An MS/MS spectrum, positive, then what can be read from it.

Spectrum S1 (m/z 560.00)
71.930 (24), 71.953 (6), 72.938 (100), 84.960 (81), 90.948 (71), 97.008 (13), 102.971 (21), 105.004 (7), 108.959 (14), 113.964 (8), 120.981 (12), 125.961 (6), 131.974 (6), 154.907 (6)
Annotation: Likely inorganic or metal-containing ion. Estimated probability 0.80. Retention 1.5 min.

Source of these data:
MS platform: Q Exactive
Study: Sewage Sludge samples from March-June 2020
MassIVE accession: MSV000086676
